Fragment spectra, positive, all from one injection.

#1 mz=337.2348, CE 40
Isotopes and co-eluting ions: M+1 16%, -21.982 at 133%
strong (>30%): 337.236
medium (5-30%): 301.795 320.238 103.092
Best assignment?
Composition C18H34NaO4+; not identified further. Another ion of the same compound would help confirm this. Eluted at 3.3 min.

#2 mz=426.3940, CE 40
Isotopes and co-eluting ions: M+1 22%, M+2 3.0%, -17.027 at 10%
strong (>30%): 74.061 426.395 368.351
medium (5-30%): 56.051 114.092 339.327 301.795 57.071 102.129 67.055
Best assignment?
Ion formula probably C26H52NO3+. Eluted at 3.4 min.
Peak assignments: 56.051 = C3H6N+ | 57.071 = C4H9+ | 67.055 = C5H7+ | 74.061 = C3H8NO+ | 102.129 = C6H16N+ | 114.092 = C6H12NO+ | 426.395 = C26H52NO3+ (precursor)

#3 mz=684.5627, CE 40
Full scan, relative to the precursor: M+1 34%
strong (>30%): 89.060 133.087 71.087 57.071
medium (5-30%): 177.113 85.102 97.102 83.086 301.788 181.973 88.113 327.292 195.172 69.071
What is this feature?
[M+NH4]+ of C36H74O10; a weak lead is CCCCCCCCCCCCCCCCCCOCCOCCOCCOCCOCCOCCOCCOCCOCCO or something close to it. Likely class: Organooxygen compounds. Eluted at 3.8 min.
Peak assignments: 57.071 = C4H9+ | 69.071 = C5H9+ | 71.087 = C5H11+ | 83.086 = C6H11+ | 85.102 = C6H13+ | 97.102 = C7H13+ | 327.292 = C20H39O3+
Structure candidates for C36H74O10 [M+NH4]+, most likely first: CCCCCCCCCCCCCCCCCCOCCOCCOCCOCCOCCOCCOCCOCCOCCO: 0.52 | not listed: 0.48

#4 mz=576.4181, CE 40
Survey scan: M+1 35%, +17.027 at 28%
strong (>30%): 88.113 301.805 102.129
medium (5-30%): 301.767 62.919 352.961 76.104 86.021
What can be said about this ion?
By mass alone: 102.129 C6H16N+, 88.113 C5H14N+. No confident formula. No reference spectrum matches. Eluted at 3.8 min.

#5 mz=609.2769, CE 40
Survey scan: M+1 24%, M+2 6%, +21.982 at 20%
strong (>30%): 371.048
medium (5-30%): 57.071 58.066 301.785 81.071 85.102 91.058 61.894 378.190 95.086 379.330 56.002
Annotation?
By mass alone: 95.086 C7H11+, 81.071 C6H9+. No confident formula. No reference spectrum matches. Eluted at 4.0 min.

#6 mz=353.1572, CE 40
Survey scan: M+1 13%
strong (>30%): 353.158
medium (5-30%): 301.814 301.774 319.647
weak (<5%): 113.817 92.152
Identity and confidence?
Composition C16H26NaO7+; not identified further. Another ion of the same compound would help confirm this. Eluted at 4.1 min.

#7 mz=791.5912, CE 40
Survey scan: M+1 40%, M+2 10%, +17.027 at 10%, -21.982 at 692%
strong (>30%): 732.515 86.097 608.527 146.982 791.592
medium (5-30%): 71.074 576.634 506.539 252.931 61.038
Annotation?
Ion formula probably C42H84N2O9P+. Eluted at 4.1 min.

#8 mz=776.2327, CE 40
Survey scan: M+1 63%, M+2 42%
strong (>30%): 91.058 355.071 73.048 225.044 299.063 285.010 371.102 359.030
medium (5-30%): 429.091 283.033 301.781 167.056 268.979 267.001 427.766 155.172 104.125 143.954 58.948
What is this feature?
Reads as siloxane background ion. Eluted at 4.2 min.

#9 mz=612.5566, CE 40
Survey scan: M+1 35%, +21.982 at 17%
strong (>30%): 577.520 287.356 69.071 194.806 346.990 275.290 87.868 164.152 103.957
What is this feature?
Ion formula probably C37H74NO5+. Much of the strong signal is not assigned to this ion. Eluted at 4.3 min.

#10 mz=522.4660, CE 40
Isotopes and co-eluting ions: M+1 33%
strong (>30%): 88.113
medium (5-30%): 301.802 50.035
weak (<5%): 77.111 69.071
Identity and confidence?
By mass alone: 88.113 C5H14N+. Tentative formulas, best first: C36H60NO+ (score 0.31, explains 62%). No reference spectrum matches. Eluted at 4.3 min.

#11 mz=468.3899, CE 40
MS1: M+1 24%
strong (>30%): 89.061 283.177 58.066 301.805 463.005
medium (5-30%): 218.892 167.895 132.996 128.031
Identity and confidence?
Ion formula probably C24H54NO7+. Eluted at 4.4 min.
Peak assignments: 283.177 = C12H27O7+ (C12H27N lost)

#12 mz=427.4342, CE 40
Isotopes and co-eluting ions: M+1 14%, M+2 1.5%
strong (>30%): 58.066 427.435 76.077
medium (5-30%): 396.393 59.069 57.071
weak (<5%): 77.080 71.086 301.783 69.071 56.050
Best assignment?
C27H56NO2+; most likely C27H55NO2 as [M+H]+. No structure assigned. The selected precursor is its M+1 isotope peak. Eluted at 4.4 min.

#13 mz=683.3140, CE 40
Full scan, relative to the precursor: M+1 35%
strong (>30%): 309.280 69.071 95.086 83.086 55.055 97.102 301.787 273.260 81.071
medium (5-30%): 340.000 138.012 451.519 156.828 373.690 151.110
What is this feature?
By mass alone: 95.086 C7H11+, 83.086 C6H11+. No confident formula. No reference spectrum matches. Eluted at 4.5 min.

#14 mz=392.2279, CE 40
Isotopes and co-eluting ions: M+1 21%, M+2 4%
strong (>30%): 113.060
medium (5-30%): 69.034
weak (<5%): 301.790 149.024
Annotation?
[M+NH4]+ of C18H30O8; a weak lead is C=C(C)C(=O)OCCOCCOCCOCCOCCOC(=O)C(=C)C or something close to it. Eluted at 4.5 min.
Peak assignments: 69.034 = C4H5O+ | 113.060 = C6H9O2+
Structure candidates for C18H30O8 [M+NH4]+, most likely first: C=C(C)C(=O)OCCOCCOCCOCCOCCOC(=O)C(=C)C: 0.37 | not listed: 0.63

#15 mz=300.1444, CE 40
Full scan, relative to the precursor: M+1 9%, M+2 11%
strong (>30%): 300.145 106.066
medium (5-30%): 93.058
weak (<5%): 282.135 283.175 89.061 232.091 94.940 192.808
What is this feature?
Losses from the precursor: H2O to 282.135. Tentative formulas, best first: C14H22NO6+ (score 0.89, explains 56%). The first would be C14H21NO6 as [M+H]+. Assuming C14H22NO6+: main product ions: 282.135 C14H20NO5+, 106.066 C7H8N+, 89.061 C4H9O2+. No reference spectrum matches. Eluted at 4.6 min.

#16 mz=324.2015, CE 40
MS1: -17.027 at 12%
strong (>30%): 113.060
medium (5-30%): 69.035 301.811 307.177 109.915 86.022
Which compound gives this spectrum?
Ion formula probably C14H30NO7+. Eluted at 4.8 min.
Peak assignments: 69.035 = C4H5O+ | 113.060 = C6H9O2+ | 307.177 = C14H27O7+ (NH3 lost)
Structure candidates for C14H26O7 [M+NH4]+, most likely first: C=C(C)C(=O)OCCOCCOCCOCCOCCO: 0.27 | not listed: 0.73

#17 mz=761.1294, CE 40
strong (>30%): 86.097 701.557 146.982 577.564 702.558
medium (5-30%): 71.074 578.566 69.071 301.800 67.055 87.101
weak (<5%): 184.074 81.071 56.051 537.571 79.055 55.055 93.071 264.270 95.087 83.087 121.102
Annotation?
By mass alone: 86.097 C5H12N+, 69.071 C5H9+. No confident formula. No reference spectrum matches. Eluted at 4.9 min.

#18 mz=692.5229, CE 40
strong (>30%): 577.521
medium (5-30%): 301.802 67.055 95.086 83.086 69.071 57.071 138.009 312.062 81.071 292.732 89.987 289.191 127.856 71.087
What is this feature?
Composition C37H75NO8P+; not identified further. Eluted at 5.0 min.
Peak assignments: 57.071 = C4H9+ | 67.055 = C5H7+ | 69.071 = C5H9+ | 71.087 = C5H11+ | 81.071 = C6H9+ | 83.086 = C6H11+ | 95.086 = C7H11+

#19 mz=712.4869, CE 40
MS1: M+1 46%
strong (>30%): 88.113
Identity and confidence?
Likely the lipid PC 29:1 (C37H72NO8P, [M+Na]+). Another ion of the same compound would help confirm this. Eluted at 5.2 min.
Peak assignments: 88.113 = C5H14N+

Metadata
Mass spectrometer: Thermo Q Exactive HF hybrid Orbitrap
This injection: run type: blank
Project: Evolutionary genomics identifies host-directed therapeutics to treat intracellular bacterial infections
